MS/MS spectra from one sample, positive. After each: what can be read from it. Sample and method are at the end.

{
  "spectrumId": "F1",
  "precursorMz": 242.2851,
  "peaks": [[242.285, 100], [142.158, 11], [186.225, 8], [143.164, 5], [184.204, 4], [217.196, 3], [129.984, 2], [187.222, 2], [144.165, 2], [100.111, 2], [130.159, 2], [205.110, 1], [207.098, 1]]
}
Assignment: The ion is C16H36N+. A better scan would help confirm this. Retention time: 4.8 min.

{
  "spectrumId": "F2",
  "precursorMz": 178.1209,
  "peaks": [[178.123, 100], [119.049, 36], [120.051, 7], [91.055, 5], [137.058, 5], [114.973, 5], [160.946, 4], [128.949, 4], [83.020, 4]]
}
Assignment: Ion formula probably C11H16NO+. (p = 0.78). Retention time: 1.9 min.
Peak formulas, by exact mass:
- 178.123: C11H16NO+ (precursor)
- 119.049: C8H7O+ (C3H9N lost)
- 91.055: C7H7+ (C4H9NO lost)

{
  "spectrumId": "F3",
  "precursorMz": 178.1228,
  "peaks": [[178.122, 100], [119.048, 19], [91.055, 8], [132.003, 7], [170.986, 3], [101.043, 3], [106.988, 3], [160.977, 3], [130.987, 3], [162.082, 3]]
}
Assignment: The ion is C11H16NO+. Retention time: 1.9 min.

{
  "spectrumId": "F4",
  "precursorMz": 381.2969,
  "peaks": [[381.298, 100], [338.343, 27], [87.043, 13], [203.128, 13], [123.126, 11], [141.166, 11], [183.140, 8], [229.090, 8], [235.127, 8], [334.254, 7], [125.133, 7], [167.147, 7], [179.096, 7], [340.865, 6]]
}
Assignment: Ion formula probably C21H42NaO4+. A better scan would help confirm this. Retention time: 7.8 min.

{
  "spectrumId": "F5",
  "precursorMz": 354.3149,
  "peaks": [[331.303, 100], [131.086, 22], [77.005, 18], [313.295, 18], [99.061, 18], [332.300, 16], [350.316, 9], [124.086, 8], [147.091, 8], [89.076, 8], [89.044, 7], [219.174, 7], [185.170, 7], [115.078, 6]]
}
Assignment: Fragments with one fitting formula: 147.091 C9H11N2+, 131.086 C10H11+. Formula: undetermined. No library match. Retention time: 8.0 min.

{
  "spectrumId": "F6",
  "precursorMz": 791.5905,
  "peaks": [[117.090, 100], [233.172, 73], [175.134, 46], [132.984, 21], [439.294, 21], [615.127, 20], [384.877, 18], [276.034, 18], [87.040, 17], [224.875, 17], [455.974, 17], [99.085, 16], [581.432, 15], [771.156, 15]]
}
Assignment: Ion formula probably C42H84N2O9P+. A better scan would help confirm this. Retention time: 6.0 min.

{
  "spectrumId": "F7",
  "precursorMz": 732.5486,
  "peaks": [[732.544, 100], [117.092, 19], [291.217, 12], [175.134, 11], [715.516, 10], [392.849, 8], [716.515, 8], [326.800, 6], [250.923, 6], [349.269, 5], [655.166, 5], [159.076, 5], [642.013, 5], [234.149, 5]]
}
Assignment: Ion formula probably C36H78NO13+. A better scan would help confirm this. Retention time: 5.7 min.

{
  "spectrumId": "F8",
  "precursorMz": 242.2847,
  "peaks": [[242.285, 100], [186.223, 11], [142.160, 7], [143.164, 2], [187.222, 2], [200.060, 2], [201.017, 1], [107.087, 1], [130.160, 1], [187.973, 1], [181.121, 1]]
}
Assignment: The ion is C16H36N+. A better scan would help confirm this. Retention time: 4.6 min.

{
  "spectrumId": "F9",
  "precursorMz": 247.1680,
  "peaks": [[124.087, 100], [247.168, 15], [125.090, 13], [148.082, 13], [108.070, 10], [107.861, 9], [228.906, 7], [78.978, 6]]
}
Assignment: Ion formula probably C12H19N6+. A better scan would help confirm this. (p = 0.79). Retention time: 7.0 min.
Peak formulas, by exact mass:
- 247.168: C12H19N6+ (precursor)
- 124.087: C6H10N3+

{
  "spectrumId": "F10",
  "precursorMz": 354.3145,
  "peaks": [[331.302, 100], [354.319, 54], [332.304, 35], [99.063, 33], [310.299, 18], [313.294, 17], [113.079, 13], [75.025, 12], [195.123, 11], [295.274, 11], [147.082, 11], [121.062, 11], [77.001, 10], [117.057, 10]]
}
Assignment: Formula: undetermined. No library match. Retention time: 7.8 min.

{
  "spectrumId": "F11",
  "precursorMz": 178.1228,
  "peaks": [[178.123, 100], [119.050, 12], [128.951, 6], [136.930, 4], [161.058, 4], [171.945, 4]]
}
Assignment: The ion is C11H16NO+. A better scan would help confirm this. Retention time: 1.9 min.

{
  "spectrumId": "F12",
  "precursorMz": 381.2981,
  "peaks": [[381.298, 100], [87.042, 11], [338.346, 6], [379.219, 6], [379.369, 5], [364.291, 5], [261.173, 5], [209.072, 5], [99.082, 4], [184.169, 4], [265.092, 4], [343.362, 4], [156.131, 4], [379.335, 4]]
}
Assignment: Ion formula probably C21H42NaO4+. A better scan would help confirm this. Retention time: 7.9 min.

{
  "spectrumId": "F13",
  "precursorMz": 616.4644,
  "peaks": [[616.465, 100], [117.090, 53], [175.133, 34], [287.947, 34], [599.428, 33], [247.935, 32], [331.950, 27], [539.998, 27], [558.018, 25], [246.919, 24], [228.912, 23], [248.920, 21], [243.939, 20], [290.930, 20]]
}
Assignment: Ion formula probably C30H66NO11+. A better scan would help confirm this. Much of the strong signal is not assigned to this ion. Retention time: 5.1 min.

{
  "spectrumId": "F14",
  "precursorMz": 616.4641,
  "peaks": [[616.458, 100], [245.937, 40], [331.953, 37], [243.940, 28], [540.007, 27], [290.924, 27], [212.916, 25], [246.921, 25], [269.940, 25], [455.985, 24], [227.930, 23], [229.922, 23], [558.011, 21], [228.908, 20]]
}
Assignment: Ion formula probably C30H66NO11+. A better scan would help confirm this. Much of the strong signal is not assigned to this ion. Retention time: 5.1 min.

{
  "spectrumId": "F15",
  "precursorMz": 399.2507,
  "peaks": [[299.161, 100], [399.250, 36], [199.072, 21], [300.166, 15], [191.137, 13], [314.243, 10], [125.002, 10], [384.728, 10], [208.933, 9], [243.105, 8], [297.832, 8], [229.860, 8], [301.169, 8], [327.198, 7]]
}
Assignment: Tentatively Tri(butoxyethyl)phosphate, CCCCOCCOP(=O)(OCCOCCCC)OCCOCCCC or a related isomer (C18H39O7P, [M+H]+). (p = 0.60). Retention time: 7.6 min.
Structure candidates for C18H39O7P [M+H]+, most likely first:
- Tri(butoxyethyl)phosphate, CCCCOCCOP(=O)(OCCOCCCC)OCCOCCCC (59%)
- tris[1-(2-methylpropoxy)ethyl] phosphate, CC(C)COC(C)OP(=O)(OC(C)OCC(C)C)OC(C)OCC(C)C (8%)
- other (33%)
Peak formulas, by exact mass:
- 399.250: C18H40O7P+ (precursor)
- 299.161: C12H28O6P+
- 199.072: C6H16O5P+

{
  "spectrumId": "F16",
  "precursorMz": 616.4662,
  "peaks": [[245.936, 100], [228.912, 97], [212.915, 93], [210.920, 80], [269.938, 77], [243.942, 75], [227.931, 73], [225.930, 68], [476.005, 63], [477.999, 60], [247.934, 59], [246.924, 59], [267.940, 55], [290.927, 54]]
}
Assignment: Ion formula probably C30H66NO11+. A better scan would help confirm this. Much of the strong signal is not assigned to this ion. Retention time: 5.0 min.

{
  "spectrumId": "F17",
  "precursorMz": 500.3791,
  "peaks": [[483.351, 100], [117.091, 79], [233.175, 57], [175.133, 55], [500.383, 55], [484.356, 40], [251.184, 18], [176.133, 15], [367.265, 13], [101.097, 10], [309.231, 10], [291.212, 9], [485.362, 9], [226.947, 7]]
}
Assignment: Precursor loses NH3 to 483.351. Candidate ion formulas, none certain: C28H54NO4S+ 0.10. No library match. Retention time: 4.5 min.

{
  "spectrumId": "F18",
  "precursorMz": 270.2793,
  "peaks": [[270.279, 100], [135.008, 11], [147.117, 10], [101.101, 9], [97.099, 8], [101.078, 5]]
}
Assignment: The ion is C17H36NO+. A better scan would help confirm this. Retention time: 7.7 min.

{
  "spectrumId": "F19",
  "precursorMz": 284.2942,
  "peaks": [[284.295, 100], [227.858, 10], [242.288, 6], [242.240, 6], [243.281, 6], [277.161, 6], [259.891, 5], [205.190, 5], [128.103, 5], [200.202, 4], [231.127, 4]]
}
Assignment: Ion formula probably C18H38NO+. Retention time: 7.8 min.

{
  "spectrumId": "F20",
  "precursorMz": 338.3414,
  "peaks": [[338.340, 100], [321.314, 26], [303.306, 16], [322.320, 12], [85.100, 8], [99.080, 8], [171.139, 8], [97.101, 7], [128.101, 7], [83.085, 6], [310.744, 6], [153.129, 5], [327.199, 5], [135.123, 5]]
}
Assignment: Probably FA 22:1 amide, C22H43NO, as [M+H]+. (p = 0.75). Retention time: 8.4 min.
Peak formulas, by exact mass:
- 338.340: C22H44NO+ (precursor)
- 321.314: C22H41O+ (NH3 lost)
- 303.306: C22H39+ (H2O + NH3 lost)
- 99.080: C6H11O+
- 97.101: C7H13+
- 85.100: C6H13+
- 83.085: C6H11+

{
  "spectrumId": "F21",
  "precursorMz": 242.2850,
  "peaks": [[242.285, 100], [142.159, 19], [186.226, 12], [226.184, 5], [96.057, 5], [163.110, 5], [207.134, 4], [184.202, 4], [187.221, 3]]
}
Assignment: The ion is C16H36N+. A better scan would help confirm this. Retention time: 4.5 min.

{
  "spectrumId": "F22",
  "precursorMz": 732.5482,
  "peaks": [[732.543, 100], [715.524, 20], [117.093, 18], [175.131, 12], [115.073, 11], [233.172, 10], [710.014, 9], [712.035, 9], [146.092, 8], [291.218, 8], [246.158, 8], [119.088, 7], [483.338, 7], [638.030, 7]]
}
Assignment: Ion formula probably C36H78NO13+. A better scan would help confirm this. Retention time: 5.6 min.

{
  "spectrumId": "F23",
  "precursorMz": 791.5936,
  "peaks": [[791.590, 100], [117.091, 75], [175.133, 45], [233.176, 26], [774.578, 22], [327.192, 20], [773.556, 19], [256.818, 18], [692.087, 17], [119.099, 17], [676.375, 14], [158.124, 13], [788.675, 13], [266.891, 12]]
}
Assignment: Probably PC 34:2;O, C42H80NO9P, as [M+NH4]+. A better scan would help confirm this. (p = 0.70). Retention time: 5.9 min.
Peak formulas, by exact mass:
- 791.590: C42H84N2O9P+ (precursor)
- 773.556: C42H80NO9P+•
- 175.133: C9H19O3+
- 117.091: C6H13O2+

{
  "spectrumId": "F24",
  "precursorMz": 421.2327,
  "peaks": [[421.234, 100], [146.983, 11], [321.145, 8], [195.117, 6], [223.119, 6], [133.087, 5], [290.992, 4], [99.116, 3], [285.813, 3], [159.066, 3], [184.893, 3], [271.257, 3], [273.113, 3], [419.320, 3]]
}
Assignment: [M+Na]+ of C18H39O7P; best candidate, uncertain: Tri(butoxyethyl)phosphate, CCCCOCCOP(=O)(OCCOCCCC)OCCOCCCC. Retention time: 8.2 min.

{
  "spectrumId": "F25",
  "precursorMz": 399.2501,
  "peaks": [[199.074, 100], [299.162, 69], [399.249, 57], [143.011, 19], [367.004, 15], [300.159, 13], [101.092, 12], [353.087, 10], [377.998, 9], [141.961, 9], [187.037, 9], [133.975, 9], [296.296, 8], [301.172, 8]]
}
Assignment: The ion is C18H40O7P+. A better scan would help confirm this. Retention time: 6.2 min.

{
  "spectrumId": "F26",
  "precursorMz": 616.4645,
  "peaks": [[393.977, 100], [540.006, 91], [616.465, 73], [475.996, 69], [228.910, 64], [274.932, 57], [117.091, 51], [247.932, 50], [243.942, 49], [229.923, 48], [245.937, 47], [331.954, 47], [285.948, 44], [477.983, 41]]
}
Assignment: Ion formula probably C30H66NO11+. A better scan would help confirm this. Much of the strong signal is not assigned to this ion. Retention time: 5.1 min.

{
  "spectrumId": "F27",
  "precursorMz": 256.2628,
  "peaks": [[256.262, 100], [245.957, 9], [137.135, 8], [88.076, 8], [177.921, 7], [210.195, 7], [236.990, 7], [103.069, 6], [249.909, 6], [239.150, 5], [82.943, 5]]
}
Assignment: Ion formula probably C16H34NO+. Retention time: 7.1 min.

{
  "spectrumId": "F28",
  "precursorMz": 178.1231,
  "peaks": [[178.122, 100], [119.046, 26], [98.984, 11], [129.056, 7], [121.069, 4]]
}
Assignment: The ion is C11H16NO+. A better scan would help confirm this. Retention time: 3.3 min.

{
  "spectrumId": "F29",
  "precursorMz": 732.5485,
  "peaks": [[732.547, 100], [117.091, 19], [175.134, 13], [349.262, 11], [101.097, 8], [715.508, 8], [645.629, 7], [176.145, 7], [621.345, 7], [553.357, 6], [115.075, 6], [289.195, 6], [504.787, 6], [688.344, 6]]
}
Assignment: Ion formula probably C36H78NO13+. A better scan would help confirm this. Retention time: 5.7 min.

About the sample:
Acquired on: maXis
Study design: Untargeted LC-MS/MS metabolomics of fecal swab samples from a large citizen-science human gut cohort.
Run details: run type: blank
Dataset: AmericanGut3K dataset
